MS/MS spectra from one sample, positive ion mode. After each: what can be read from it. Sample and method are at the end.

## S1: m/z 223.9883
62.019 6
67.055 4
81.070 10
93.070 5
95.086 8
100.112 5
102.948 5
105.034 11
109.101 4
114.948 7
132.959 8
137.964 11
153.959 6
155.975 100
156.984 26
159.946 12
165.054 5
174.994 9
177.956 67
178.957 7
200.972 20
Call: Reads as inorganic or metal-containing ion. Confidence 0.80. RT = 5.9 min

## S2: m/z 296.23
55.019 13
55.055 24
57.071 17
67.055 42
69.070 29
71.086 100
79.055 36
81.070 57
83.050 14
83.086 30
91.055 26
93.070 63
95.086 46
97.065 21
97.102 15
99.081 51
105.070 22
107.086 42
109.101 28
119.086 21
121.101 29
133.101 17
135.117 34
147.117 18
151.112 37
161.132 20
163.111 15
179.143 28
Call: Composition C18H31O3+; not identified further. The selected precursor is its M+1 isotope peak. Confidence 0.97. RT = 5.9 min

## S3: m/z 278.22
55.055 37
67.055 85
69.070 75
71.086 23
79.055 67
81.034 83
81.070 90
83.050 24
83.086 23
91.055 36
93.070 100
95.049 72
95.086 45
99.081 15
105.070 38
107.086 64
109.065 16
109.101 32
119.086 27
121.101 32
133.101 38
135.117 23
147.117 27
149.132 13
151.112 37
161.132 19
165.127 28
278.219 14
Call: Best ion formula, uncertain: C18H29O2+. The selected precursor is its M+1 isotope peak. Confidence 0.67. RT = 6.0 min

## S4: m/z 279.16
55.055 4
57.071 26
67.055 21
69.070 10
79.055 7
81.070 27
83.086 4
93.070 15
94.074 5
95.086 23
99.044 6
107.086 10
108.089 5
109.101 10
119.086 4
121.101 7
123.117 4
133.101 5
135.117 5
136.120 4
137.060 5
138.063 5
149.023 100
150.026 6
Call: Fragments with one fitting formula: 109.101 C8H13+, 107.086 C8H11+, 99.044 C5H7O2+, 95.086 C7H11+, 93.070 C7H9+, 81.070 C6H9+, 79.055 C6H7+, 69.070 C5H9+, 67.055 C5H7+, 57.071 C4H9+. Formula: undetermined. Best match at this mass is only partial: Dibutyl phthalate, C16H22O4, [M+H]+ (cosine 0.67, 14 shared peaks). RT = 6.0 min

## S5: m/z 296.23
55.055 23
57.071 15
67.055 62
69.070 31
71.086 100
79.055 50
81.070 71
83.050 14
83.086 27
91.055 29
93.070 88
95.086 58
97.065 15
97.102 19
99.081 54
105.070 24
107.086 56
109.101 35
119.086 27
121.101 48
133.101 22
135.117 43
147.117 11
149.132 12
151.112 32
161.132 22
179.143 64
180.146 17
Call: A weak lead: FA 18:3;O, C18H30O3, [M+H]+. The selected precursor is its M+1 isotope peak. Confidence 0.52. RT = 5.8 min

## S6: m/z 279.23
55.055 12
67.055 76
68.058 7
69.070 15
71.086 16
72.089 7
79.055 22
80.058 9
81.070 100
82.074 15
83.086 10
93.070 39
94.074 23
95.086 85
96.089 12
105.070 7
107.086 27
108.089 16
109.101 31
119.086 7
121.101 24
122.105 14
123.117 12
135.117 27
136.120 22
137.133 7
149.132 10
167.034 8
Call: Fragments with one fitting formula: 149.132 C11H17+, 137.133 C10H17+, 123.117 C9H15+, 83.086 C6H11+, 79.055 C6H7+, 71.086 C5H11+, 69.070 C5H9+, 67.055 C5H7+, 55.055 C4H7+. Formula: undetermined. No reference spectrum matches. RT = 5.8 min

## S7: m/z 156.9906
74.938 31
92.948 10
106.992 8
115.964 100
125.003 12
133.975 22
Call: Reads as inorganic or metal-containing ion. This scan alone may not settle the call. Confidence 0.78. RT = 6.0 min

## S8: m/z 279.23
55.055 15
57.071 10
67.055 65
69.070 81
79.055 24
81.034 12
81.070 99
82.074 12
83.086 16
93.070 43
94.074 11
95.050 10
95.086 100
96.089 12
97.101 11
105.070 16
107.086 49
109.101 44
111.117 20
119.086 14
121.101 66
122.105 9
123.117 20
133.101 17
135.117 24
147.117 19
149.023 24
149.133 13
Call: Fragments with one fitting formula: 149.133 C11H17+, 147.117 C11H15+, 123.117 C9H15+, 111.117 C8H15+, 97.101 C7H13+, 83.086 C6H11+, 79.055 C6H7+, 69.070 C5H9+, 67.055 C5H7+, 57.071 C4H9+, 55.055 C4H7+. Formula: undetermined. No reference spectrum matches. RT = 6.0 min

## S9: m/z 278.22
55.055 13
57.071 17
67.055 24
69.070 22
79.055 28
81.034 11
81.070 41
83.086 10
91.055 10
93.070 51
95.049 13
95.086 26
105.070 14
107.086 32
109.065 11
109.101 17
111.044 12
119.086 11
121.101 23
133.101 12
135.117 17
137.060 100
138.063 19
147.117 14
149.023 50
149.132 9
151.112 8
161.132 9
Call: Composition C18H29O2+; not identified further. The selected precursor is its M+1 isotope peak. Confidence 0.93. RT = 6.0 min

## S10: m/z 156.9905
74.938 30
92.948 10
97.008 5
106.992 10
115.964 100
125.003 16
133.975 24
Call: Reads as inorganic or metal-containing ion. This scan alone may not settle the call. Confidence 0.78. RT = 5.8 min

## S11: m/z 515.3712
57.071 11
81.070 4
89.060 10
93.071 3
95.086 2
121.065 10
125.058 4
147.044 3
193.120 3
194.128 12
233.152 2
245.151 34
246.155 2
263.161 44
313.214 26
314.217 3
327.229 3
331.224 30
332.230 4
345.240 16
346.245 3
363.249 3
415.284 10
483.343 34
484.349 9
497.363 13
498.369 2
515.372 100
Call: Fragments with one fitting formula: 121.065 C8H9O+, 95.086 C7H11+, 93.071 C7H9+, 89.060 C4H9O2+, 81.070 C6H9+, 57.071 C4H9+. Formula: undetermined. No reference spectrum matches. RT = 6.0 min

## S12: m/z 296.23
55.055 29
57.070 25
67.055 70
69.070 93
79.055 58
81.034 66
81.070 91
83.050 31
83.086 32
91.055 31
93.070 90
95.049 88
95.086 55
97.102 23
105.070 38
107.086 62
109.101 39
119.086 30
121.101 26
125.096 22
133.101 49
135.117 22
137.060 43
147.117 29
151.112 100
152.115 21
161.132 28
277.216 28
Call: Composition C18H31O3+; not identified further. The selected precursor is its M+1 isotope peak. Confidence 0.96. RT = 6.1 min

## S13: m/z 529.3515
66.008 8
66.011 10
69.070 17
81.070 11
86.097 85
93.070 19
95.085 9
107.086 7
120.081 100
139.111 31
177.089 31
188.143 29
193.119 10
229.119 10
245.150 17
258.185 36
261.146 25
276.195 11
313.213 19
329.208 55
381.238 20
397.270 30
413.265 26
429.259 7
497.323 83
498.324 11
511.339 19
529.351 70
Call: Fragments with one fitting formula: 120.081 C8H10N+, 107.086 C8H11+, 95.085 C7H11+, 93.070 C7H9+, 86.097 C5H12N+, 81.070 C6H9+, 69.070 C5H9+. Formula: undetermined. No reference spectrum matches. RT = 6.0 min

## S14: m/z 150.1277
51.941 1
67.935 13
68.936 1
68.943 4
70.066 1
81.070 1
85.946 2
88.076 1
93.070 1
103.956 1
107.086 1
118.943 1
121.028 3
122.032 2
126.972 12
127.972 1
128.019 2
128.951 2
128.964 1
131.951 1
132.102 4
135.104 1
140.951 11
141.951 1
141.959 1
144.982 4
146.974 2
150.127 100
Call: Fragments with one fitting formula: 107.086 C8H11+, 93.070 C7H9+, 81.070 C6H9+, 70.066 C4H8N+. Formula: undetermined. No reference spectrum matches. RT = 6.0 min

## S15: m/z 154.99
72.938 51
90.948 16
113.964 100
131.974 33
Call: Reads as inorganic or metal-containing ion. Confidence 0.80. RT = 5.9 min

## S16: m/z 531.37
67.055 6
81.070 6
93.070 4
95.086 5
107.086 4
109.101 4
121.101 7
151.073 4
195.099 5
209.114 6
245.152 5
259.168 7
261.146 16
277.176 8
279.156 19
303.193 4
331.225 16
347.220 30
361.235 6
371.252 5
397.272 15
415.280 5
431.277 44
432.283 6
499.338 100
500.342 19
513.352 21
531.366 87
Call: Fragments with one fitting formula: 81.070 C6H9+, 67.055 C5H7+. Formula: undetermined. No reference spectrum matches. RT = 5.9 min

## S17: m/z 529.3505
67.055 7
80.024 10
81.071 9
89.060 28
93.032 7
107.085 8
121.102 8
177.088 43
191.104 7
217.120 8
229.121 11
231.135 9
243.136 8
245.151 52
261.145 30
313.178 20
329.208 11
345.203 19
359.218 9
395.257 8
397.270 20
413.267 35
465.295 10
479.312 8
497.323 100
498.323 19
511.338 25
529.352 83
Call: Fragments with one fitting formula: 107.085 C8H11+, 89.060 C4H9O2+, 81.071 C6H9+, 67.055 C5H7+. Formula: undetermined. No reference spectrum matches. RT = 5.9 min

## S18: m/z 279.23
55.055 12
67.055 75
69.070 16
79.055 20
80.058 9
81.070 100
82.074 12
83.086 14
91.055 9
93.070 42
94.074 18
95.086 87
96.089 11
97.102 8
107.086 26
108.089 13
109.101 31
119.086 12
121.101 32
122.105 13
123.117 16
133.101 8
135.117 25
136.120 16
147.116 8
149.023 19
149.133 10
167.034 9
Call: Fragments with one fitting formula: 149.133 C11H17+, 147.116 C11H15+, 123.117 C9H15+, 97.102 C7H13+, 83.086 C6H11+, 79.055 C6H7+, 69.070 C5H9+, 67.055 C5H7+, 55.055 C4H7+. Formula: undetermined. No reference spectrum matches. RT = 5.9 min

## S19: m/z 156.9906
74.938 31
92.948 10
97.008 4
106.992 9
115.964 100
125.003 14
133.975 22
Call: Reads as inorganic or metal-containing ion. This scan alone may not settle the call. Confidence 0.78. RT = 5.9 min

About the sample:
Organism: Euphorbiaceae
Instrument: Q-Exactive Plus
Preparation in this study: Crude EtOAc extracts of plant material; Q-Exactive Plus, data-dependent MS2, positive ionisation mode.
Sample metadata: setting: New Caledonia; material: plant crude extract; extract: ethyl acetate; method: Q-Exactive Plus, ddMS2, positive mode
Project: New Caledonian Euphorbiaceae part1
Accession: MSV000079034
